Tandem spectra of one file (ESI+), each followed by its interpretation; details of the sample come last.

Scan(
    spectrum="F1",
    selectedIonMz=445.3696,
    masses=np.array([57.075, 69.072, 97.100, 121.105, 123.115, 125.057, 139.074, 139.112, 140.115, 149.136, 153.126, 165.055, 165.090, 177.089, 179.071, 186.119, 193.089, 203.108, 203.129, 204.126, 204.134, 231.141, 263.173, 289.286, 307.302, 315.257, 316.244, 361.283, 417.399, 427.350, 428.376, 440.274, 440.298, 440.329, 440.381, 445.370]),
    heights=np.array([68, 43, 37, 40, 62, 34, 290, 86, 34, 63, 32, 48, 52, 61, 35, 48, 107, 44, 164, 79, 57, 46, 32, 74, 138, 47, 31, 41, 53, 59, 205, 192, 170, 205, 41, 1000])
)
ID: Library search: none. No confident formula. Low-mass fragments fit 97.100 C7H13+. Retention time: 5.6 min.

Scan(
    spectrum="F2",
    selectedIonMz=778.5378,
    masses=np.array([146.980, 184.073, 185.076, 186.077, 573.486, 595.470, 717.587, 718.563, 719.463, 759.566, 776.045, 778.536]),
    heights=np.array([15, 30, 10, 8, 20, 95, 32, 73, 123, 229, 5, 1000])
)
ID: Ion formula probably C44H77NO8P+. Retention time: 5.7 min.

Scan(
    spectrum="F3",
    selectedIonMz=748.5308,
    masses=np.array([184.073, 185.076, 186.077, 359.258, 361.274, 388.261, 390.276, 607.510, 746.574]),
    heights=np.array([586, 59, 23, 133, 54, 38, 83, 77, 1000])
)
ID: Ion formula probably C43H75NO7P+. Retention time: 6.3 min.

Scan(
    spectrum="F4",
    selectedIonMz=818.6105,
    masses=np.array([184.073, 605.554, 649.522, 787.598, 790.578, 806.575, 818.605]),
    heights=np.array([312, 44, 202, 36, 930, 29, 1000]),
    annotation=["C5H15NO4P+", "", "C43H69O4+", "", "C46H81NO7P+ loss of C2H4", "", "C48H85NO7P+ precursor"]
)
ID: Ion C48H85NO7P+, likely [M+H]+ of C48H84NO7P; structure open. Likely class: Glycerophospholipids. Retention time: 6.4 min.

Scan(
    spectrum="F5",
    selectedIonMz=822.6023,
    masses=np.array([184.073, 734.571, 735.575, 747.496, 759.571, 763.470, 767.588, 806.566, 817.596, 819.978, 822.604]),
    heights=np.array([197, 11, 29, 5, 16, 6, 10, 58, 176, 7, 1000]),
    annotation=["C5H15NO4P+", "", "", "", "", "", "C45H84O7P+ loss of C2HNO", "C46H81NO8P+ loss of CH4", "", "", "C47H85NO8P+ precursor"]
)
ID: Ion formula probably C47H85NO8P+. Retention time: 6.5 min.

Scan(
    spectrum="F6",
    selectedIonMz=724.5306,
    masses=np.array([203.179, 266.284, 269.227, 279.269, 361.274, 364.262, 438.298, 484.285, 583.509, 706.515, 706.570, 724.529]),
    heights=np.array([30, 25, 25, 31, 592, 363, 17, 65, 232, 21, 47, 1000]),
    annotation=["C15H23+", "C18H36N+", "C20H29+", "C19H35O+", "C23H37O3+", "", "", "C25H43NO6P+", "C39H67O3+", "", "", "C41H75NO7P+ precursor"]
)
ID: Tentatively the lipid PE O-36:5 (C41H74NO7P, [M+H]+). Retention time: 6.6 min.

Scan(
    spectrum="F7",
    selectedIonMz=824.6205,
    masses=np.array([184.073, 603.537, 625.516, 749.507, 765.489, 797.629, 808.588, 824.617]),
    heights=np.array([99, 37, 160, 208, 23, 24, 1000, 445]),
    annotation=["C5H15NO4P+", "", "", "", "", "", "C46H83NO8P+ loss of CH4", "C47H87NO8P+ precursor"]
)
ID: Ion formula probably C47H87NO8P+. Retention time: 6.8 min.

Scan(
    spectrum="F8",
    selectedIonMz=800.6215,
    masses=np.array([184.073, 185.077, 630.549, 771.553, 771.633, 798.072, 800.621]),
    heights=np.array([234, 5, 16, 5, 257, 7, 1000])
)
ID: Ion formula probably C45H87NO8P+. Retention time: 7.0 min.

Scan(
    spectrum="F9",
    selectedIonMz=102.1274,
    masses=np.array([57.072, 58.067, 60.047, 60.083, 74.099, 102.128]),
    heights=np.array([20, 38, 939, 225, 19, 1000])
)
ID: Ion formula probably C6H16N+. Much of the strong signal is not assigned to this ion. Retention time: 7.5 min.

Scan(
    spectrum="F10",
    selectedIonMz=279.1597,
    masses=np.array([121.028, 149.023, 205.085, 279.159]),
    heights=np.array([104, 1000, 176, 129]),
    annotation=["C7H5O2+", "C8H5O3+", "C12H13O3+ loss of C4H10O", "C16H23O4+ precursor"]
)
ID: Tentatively Dibutyl phthalate, CCCCOC(=O)c1ccccc1C(=O)OCCCC or a related isomer (C16H22O4, [M+H]+). Likely class: Benzene and substituted derivatives. Retention time: 7.5 min.
Possible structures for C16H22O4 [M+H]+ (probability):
0.30 Octyl hydrogen phthalate, CCCCCCCCOC(=O)c1ccccc1C(=O)O
0.12 Dibutyl phthalate, CCCCOC(=O)c1ccccc1C(=O)OCCCC
0.05 Diisobutyl phthalate, CC(C)COC(=O)c1ccccc1C(=O)OCC(C)C
0.04 Butyl isobutyl phthalate, CCCCOC(=O)c1ccccc1C(=O)OCC(C)C
0.49 something else

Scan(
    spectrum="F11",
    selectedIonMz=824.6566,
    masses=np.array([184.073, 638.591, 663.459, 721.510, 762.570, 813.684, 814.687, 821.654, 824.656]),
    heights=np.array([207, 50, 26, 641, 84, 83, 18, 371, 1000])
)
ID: Ion formula probably C48H91NO7P+. A better scan would help confirm this. Retention time: 7.6 min.

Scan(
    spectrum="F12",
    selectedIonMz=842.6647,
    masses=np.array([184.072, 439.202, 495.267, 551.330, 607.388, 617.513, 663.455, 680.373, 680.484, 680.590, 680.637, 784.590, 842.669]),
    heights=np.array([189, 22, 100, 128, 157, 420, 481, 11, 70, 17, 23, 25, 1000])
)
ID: Ion formula probably C48H93NO8P+. Retention time: 7.9 min.

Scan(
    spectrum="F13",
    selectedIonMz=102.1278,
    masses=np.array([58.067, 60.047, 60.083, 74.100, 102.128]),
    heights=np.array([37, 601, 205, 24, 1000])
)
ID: Ion formula probably C6H16N+. Retention time: 8.0 min.

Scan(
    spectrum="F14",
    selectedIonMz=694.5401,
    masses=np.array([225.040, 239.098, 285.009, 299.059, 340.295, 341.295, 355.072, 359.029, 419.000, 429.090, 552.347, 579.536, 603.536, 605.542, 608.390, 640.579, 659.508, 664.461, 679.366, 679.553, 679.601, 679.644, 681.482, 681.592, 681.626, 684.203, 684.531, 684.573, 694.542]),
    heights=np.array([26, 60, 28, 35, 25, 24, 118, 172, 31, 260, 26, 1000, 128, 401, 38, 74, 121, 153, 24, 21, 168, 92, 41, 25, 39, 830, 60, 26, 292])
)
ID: Ion formula C37H77NO8P+; adduct and structure open. Retention time: 8.1 min.

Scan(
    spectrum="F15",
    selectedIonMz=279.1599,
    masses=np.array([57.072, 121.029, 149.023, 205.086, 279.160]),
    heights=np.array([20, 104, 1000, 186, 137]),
    annotation=["", "C7H5O2+", "C8H5O3+", "C12H13O3+ loss of C4H10O", "C16H23O4+ precursor"]
)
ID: Tentatively Dibutyl phthalate, CCCCOC(=O)c1ccccc1C(=O)OCCCC or a related isomer (C16H22O4, [M+H]+). Likely class: Benzene and substituted derivatives. Retention time: 8.1 min.
Possible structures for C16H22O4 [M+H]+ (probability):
0.30 Octyl hydrogen phthalate, CCCCCCCCOC(=O)c1ccccc1C(=O)O
0.12 Dibutyl phthalate, CCCCOC(=O)c1ccccc1C(=O)OCCCC
0.04 Diisobutyl phthalate, CC(C)COC(=O)c1ccccc1C(=O)OCC(C)C
0.03 Butyl isobutyl phthalate, CCCCOC(=O)c1ccccc1C(=O)OCC(C)C
0.51 something else

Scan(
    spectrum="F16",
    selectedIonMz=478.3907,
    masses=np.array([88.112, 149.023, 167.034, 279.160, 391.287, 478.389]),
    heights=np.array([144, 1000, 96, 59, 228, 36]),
    annotation=["C5H14N+", "C8H5O3+", "C8H7O4+", "C16H23O4+", "", "C29H52NO4+ precursor"]
)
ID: Ion formula probably C29H52NO4+. Retention time: 8.1 min.

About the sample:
Method: QTOF positive mode
Run type: pooled QC
Data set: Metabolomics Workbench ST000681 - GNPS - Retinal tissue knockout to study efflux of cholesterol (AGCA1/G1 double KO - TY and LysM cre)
